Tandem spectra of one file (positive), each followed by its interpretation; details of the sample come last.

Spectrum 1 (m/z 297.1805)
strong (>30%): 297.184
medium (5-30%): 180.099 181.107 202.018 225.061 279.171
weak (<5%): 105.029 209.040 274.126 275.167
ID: Neutral losses: H2O to 279.171. Candidate ion formulas, none certain: C15H25N2O4+ (45% of fragment height); C13H30O5P+ (36% of fragment height). If right, neutral C15H24N2O4, [M+H]+. If C15H25N2O4+: fragments: 279.171 C15H23N2O3+, 180.099 C10H14NO2+, 105.029 C2H5N2O3+. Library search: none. tR 2.4 min.

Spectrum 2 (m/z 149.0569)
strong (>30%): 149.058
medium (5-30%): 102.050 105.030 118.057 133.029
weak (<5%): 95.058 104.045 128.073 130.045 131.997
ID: No formula scored well. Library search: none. tR 0.3 min.

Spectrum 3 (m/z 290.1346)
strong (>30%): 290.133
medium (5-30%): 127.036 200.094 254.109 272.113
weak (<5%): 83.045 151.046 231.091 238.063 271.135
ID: Best ion formula, uncertain: C11H20N3O6+. This scan alone may not settle the call. tR 0.3 min.

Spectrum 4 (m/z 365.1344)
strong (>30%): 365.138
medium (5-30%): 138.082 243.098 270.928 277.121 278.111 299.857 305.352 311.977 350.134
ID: Best ion formula, uncertain: C20H22NaO5+. This ion alone may not settle the call. tR 1.1 min.

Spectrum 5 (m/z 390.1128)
strong (>30%): 113.030 184.040 207.073
medium (5-30%): 129.062 140.068 [C7H10NO2+] 146.024 186.059 [C8H12NO2S+] 205.064 269.128 [C16H17N2O2+] 390.113 [C18H20N3O5S+ (precursor)]
ID: [M+H]+ of C18H19N3O5S; a weak lead is cefprozil, CC=CC1=C(C(=O)O)N2C(=O)C(NC(=O)C(N)c3ccc(O)cc3)C2SC1 or something close to it. Class: Lactams. Estimated probability 0.56. tR 2.6 min.
Ranked candidates for C18H19N3O5S [M+H]+: 56% cefprozil, CC=CC1=C(C(=O)O)N2C(=O)C(NC(=O)C(N)c3ccc(O)cc3)C2SC1; 4% C=CCC1=C(C(=O)O)N2C(=O)C(NC(=O)C(N)c3ccc(O)cc3)C2SC1; 4% CC=CC1=CSC2C(NC(=O)C(N)c3ccc(O)cc3)C(=O)N2C1C(=O)O; 36% something else

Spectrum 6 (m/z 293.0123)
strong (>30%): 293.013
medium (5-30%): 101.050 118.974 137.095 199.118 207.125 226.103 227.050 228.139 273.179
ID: Composition C9H10N4NaO2S2+; not identified further. This ion alone may not settle the call. tR 2.4 min.

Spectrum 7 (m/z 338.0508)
strong (>30%): 189.025 [C5H9N4S2+] 259.077 [C8H15N6S2+ loss of HNO2S]
medium (5-30%): 155.036 171.998 [C5H6N3S2+] 245.093 259.044 260.087 269.128 288.948 308.908
ID: Tentatively famotidine, NC(N)=Nc1nc(CSCCC(N)=NS(N)(=O)=O)cs1 (C8H15N7O2S3, [M+H]+). Class: Azoles. Estimated probability 0.67. tR 1.1 min.
Ranked candidates for C8H15N7O2S3 [M+H]+: 67% famotidine, NC(N)=Nc1nc(CSCCC(N)=NS(N)(=O)=O)cs1; 3% NOS(=O)N=C(N)CCSCc1csc(N=C(N)N)n1; 30% something else

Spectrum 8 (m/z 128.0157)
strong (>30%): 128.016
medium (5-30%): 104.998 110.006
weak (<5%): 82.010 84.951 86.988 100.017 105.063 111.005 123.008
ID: Composition C5H6NOS+; not identified further. This scan alone may not settle the call. tR 0.2 min.

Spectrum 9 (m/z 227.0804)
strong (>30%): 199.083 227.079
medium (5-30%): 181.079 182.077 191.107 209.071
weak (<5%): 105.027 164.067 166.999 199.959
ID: Best ion formula, uncertain: C13H11N2O2+. tR 2.4 min.

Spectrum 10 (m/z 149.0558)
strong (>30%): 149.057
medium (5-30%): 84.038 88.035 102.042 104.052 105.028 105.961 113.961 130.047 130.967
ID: Best ion formula, uncertain: C7H10NaO2+. This scan alone may not settle the call. tR 0.3 min.

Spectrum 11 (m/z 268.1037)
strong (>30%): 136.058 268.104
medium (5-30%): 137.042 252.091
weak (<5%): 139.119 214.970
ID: [M+H]+ of C10H13N5O4, probably Adenosine, Nc1ncnc2c1ncn2C1OC(CO)C(O)C1O. This scan alone may not settle the call. Estimated probability 0.76. tR 0.4 min.
Ranked candidates for C10H13N5O4 [M+H]+: 76% Adenosine, Nc1ncnc2c1ncn2C1OC(CO)C(O)C1O; 24% something else

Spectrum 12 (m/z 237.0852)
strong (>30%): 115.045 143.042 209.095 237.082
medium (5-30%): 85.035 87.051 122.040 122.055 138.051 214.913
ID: Best ion formula, uncertain: C9H14N2NaO4+. This ion alone may not settle the call. tR 0.4 min.

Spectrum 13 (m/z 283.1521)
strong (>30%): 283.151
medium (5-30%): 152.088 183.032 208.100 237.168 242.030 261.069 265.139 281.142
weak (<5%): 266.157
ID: Best ion formula, uncertain: C15H23O5+. This scan alone may not settle the call. tR 2.4 min.

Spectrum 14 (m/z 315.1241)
strong (>30%): 149.058 [C9H9O2+ (piece *CCOC(=O)c1ccccc1)]
medium (5-30%): 105.028 150.030 150.062 157.089 273.888 291.898 294.929
weak (<5%): 221.052 230.935
ID: [M+H]+ of C18H18O5, probably Diethylene glycol dibenzoate, O=C(OCCOCCOC(=O)c1ccccc1)c1ccccc1. This scan alone may not settle the call. Estimated probability 0.87. tR 1.7 min.
Ranked candidates for C18H18O5 [M+H]+: 87% Diethylene glycol dibenzoate, O=C(OCCOCCOC(=O)c1ccccc1)c1ccccc1; 13% something else

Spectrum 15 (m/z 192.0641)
strong (>30%): 146.058 [C9H8NO+ loss of CH2O2] 174.053 [C10H8NO2+ loss of H2O] 192.065 [C10H10NO3+ (precursor)]
medium (5-30%): 118.065 [C8H8N+ loss of C2H2O3] 135.053 147.057 150.048 175.055 181.072
ID: [M+H]+ of C10H9NO3, probably (2-oxo-2,3-dihydro-1H-indol-3-yl)acetic acid, O=C(O)CC1C(O)=Nc2ccccc21. Class: Indoles and derivatives. Estimated probability 0.76. tR 2.4 min.
Ranked candidates for C10H9NO3 [M+H]+: 76% (2-oxo-2,3-dihydro-1H-indol-3-yl)acetic acid, O=C(O)CC1C(O)=Nc2ccccc21; 3% 4-hydroxy-1,2-dihydroquinoline-2-carboxylic acid, O=C(O)C1C=C(O)c2ccccc2N1; 21% something else

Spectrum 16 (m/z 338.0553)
strong (>30%): 189.025 [C5H9N4S2+ (piece *SCc1csc(N=C(N)N)n1)] 259.080 [C8H15N6S2+ (piece *N=C(N)CCSCc1csc(N=C(N)N)n1)]
medium (5-30%): 155.041 190.027 260.072 [C7H14N7S2+ loss of CH2O2S] 261.071 276.154 295.119 333.049 338.054 [C8H16N7O2S3+ (precursor)]
ID: [M+H]+ of C8H15N7O2S3, probably famotidine, NC(N)=Nc1nc(CSCCC(N)=NS(N)(=O)=O)cs1. Class: Azoles. This scan alone may not settle the call. Estimated probability 0.88. tR 1.1 min.
Ranked candidates for C8H15N7O2S3 [M+H]+: 88% famotidine, NC(N)=Nc1nc(CSCCC(N)=NS(N)(=O)=O)cs1; 12% something else

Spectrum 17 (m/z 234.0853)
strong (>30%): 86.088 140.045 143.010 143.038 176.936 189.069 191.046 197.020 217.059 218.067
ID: Best ion formula, uncertain: C9H13N3NaO3+. This ion alone may not settle the call. tR 0.4 min.

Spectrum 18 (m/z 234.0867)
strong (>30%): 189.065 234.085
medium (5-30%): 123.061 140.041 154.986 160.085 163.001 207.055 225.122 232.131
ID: Neutral losses: CH3NO to 189.065, C2H2O3 to 160.085. No formula scored well. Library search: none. tR 0.5 min.

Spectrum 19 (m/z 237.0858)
strong (>30%): 115.047 [C2H8N2NaO2+] 143.043 237.085 [C9H14N2NaO4+ (precursor)]
medium (5-30%): 85.036 87.043 [C4H7O2+] 116.053 122.057 [C5H9NNaO+] 209.090 [C8H14N2NaO3+ loss of CO] 210.093 217.991
ID: Best ion formula, uncertain: C9H14N2NaO4+. This ion alone may not settle the call. Estimated probability 0.57. tR 0.3 min.

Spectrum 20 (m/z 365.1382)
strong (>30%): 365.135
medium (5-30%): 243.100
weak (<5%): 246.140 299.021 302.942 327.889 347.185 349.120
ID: Best ion formula, uncertain: C20H22NaO5+. This ion alone may not settle the call. tR 1.7 min.

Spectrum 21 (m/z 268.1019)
strong (>30%): 136.059 [C4H10NO4+] 268.101 [C10H14N5O4+ (precursor)]
medium (5-30%): 101.059 [C5H9O2+] 109.075 [C6H9N2+] 149.072 [C8H9N2O+] 157.110 170.078 171.966 192.067 198.991
ID: [M+H]+ of C10H13N5O4; a weak lead is Adenosine, Nc1ncnc2c1ncn2C1OC(CO)C(O)C1O or something close to it. This scan alone may not settle the call. Estimated probability 0.70. tR 0.4 min.
Ranked candidates for C10H13N5O4 [M+H]+: 44% Adenosine, Nc1ncnc2c1ncn2C1OC(CO)C(O)C1O; 56% something else

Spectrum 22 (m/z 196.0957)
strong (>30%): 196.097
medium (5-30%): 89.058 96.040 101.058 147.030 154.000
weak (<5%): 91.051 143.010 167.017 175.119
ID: Small ions: 89.058 C4H9O2+. No formula scored well. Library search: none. tR 0.4 min.

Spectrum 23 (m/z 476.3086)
strong (>30%): 133.082 177.112 [C8H17O4+ (piece *CCOCCOCCOCCO)] 459.273 [C20H43O11+ loss of NH3] 460.282 476.308 [C20H46NO11+ (precursor)]
medium (5-30%): 89.052 91.072 168.092 221.138 [C10H21O5+ (piece *CCOCCOCCOCCOCCO)] 461.287
ID: [M+NH4]+ of C20H42O11, probably decaethylene glycol, OCCOCCOCCOCCOCCOCCOCCOCCOCCOCCO. This scan alone may not settle the call. Estimated probability 0.79. tR 2.5 min.
Ranked candidates for C20H42O11 [M+NH4]+: 79% decaethylene glycol, OCCOCCOCCOCCOCCOCCOCCOCCOCCOCCO; 21% something else

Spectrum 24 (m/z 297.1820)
strong (>30%): 180.100 [C10H14NO2+] 297.182 [C15H25N2O4+ (precursor)]
medium (5-30%): 177.015 181.097 [C9H13N2O2+] 239.122 244.068 245.019 265.157 280.094
weak (<5%): 185.025
ID: Likely formula C15H24N2O4 ([M+H]+, ion C15H25N2O4+). This scan alone may not settle the call. Estimated probability 0.73. tR 2.3 min.

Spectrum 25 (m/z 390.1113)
strong (>30%): 184.040 186.055 207.075 [C10H11N2O3+]
medium (5-30%): 111.023 113.030 140.068 166.031 [C8H8NOS+] 185.042 262.080 [C12H12N3O4+] 356.126
ID: [M+H]+ of C18H19N3O5S; probably cefprozil, CC=CC1=C(C(=O)O)N2C(=O)C(NC(=O)C(N)c3ccc(O)cc3)C2SC1 or a near isomer. Class: Lactams. Estimated probability 0.74. tR 2.6 min.
Ranked candidates for C18H19N3O5S [M+H]+: 74% cefprozil, CC=CC1=C(C(=O)O)N2C(=O)C(NC(=O)C(N)c3ccc(O)cc3)C2SC1; 26% something else

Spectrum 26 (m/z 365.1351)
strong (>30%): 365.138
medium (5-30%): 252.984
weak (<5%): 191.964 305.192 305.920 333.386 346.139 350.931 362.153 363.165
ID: Best ion formula, uncertain: C20H22NaO5+. This ion alone may not settle the call. tR 0.8 min.

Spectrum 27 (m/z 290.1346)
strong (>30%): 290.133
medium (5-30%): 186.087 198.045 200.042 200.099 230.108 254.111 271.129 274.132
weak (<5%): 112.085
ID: Neutral losses: 2 H2O to 254.111. No formula scored well. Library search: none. tR 0.3 min.

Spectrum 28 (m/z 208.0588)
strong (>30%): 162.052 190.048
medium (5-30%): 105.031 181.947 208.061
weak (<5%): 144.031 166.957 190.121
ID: Composition C10H10NO4+; not identified further. This scan alone may not settle the call. tR 2.1 min.

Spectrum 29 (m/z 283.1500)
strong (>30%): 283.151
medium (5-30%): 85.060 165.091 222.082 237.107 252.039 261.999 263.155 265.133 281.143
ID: Best ion formula, uncertain: C13H24NaO5+. This scan alone may not settle the call. tR 2.5 min.

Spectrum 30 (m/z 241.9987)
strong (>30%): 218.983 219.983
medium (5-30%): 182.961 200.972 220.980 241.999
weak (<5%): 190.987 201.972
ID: Reads as inorganic or metal-containing ion. Estimated probability 0.80. tR 0.2 min.

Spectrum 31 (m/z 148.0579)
strong (>30%): 130.046 [C3H9NNaO3+ loss of H2O] 148.058 [C3H11NNaO4+ (precursor)]
medium (5-30%): 84.039 102.049
weak (<5%): 84.076 88.035 100.041 130.082 131.050
ID: Best ion formula, uncertain: C3H11NNaO4+. This ion alone may not settle the call. Estimated probability 0.84. tR 0.3 min.

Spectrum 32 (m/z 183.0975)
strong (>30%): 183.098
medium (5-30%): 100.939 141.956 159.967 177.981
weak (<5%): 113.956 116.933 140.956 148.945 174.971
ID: Reads as inorganic or metal-containing ion. This scan alone may not settle the call. Estimated probability 0.78. tR 1.5 min.

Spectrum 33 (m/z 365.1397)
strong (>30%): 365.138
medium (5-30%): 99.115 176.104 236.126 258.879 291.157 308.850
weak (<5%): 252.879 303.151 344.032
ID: Best ion formula, uncertain: C20H22NaO5+. This ion alone may not settle the call. tR 2.0 min.

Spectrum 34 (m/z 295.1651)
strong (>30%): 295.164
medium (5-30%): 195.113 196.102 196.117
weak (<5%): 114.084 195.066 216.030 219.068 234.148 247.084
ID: Composition C15H23N2O4+; not identified further. This scan alone may not settle the call. tR 2.2 min.

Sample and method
Species: Homo sapiens
MS platform: maXis
Material: feces
Clinical group: healthy
Project: DrugMetabolism
Keywords: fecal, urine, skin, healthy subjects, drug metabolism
